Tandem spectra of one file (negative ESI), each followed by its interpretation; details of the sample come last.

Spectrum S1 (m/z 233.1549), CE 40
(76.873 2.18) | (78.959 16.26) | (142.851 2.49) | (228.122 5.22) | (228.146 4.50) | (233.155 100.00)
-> Tentative composition C15H21O2-. Retention time: 744 s.

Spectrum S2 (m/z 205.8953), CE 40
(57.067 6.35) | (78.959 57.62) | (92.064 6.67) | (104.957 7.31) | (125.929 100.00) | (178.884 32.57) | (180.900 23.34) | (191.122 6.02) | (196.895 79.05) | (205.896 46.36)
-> Likely inorganic or metal-containing ion. Retention time: 733 s.

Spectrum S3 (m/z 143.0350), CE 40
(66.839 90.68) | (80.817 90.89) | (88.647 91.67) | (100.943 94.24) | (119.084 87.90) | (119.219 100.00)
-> Ion formula C6H7O4-; adduct and structure open. This scan alone may not settle the call. The spectrum may be mixed. Retention time: 734 s.

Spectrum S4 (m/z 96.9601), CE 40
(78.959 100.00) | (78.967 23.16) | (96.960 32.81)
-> Likely inorganic or metal-containing ion. The spectrum may be mixed. Retention time: 744 s.

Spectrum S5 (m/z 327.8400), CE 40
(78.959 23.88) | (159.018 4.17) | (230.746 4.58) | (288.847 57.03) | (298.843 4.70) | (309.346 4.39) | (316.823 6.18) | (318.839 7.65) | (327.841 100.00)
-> Likely inorganic or metal-containing ion. Retention time: 745 s.

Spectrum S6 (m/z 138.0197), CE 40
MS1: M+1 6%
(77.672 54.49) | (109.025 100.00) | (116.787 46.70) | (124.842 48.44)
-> Tentative composition C6H4NO3-. This scan alone may not settle the call. Much of the strong signal is not assigned to this ion. Retention time: 732 s.

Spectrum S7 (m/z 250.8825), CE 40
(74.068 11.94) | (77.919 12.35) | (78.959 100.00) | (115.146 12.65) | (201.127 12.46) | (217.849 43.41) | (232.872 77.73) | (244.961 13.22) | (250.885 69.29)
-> Likely inorganic or metal-containing ion. Retention time: 740 s.

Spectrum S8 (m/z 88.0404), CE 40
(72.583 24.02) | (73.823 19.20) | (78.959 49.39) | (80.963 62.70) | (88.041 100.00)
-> C3H6NO2-; most likely C3H7NO2 as [M-H]-. No structure assigned. Much of the strong signal is not assigned to this ion. The spectrum may be mixed. Retention time: 736 s.

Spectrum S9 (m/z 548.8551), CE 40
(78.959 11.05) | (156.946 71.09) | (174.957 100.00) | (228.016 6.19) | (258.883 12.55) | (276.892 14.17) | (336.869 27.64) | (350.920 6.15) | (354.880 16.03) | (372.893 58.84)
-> Likely inorganic or metal-containing ion. The spectrum may be mixed. Retention time: 737 s.

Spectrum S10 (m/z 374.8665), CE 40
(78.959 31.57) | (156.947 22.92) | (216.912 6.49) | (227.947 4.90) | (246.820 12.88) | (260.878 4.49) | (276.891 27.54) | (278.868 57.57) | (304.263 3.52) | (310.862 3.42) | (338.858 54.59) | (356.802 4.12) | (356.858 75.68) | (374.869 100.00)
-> Likely inorganic or metal-containing ion. The spectrum may be mixed. Retention time: 737 s.

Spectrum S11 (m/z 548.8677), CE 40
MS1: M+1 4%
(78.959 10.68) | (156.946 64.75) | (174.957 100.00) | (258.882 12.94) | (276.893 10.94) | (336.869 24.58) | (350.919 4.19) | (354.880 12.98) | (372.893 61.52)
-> Likely inorganic or metal-containing ion. Retention time: 735 s.

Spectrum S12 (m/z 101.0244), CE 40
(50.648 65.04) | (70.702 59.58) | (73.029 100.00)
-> Neutral losses: CO to 73.029. Ion formula C4H5O3-; adduct and structure open. This scan alone may not settle the call. The spectrum may be mixed. Retention time: 740 s.

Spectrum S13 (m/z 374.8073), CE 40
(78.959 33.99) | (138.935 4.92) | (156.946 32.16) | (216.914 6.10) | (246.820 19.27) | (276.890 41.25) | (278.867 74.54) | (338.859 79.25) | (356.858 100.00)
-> Likely inorganic or metal-containing ion. The spectrum may be mixed. Retention time: 736 s.

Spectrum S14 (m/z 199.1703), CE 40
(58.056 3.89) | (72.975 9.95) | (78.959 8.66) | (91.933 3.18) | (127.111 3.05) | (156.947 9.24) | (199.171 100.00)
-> Ion formula C12H23O2-; adduct and structure open. Retention time: 733 s.

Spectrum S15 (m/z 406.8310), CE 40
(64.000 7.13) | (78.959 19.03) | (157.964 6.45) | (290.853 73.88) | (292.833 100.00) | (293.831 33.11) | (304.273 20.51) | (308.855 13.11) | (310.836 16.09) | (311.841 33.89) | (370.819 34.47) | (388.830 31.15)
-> Likely inorganic or metal-containing ion. The spectrum may be mixed. Retention time: 731 s.

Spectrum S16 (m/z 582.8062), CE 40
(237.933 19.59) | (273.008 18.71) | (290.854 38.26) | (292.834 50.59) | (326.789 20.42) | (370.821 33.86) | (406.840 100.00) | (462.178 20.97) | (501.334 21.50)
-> Likely inorganic or metal-containing ion. Retention time: 735 s.

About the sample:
MS platform: Thermo Q Exactive HF-X Orbitrap
Method: negative ion data-dependent MS/MS
Run type: pooled QC
Sample: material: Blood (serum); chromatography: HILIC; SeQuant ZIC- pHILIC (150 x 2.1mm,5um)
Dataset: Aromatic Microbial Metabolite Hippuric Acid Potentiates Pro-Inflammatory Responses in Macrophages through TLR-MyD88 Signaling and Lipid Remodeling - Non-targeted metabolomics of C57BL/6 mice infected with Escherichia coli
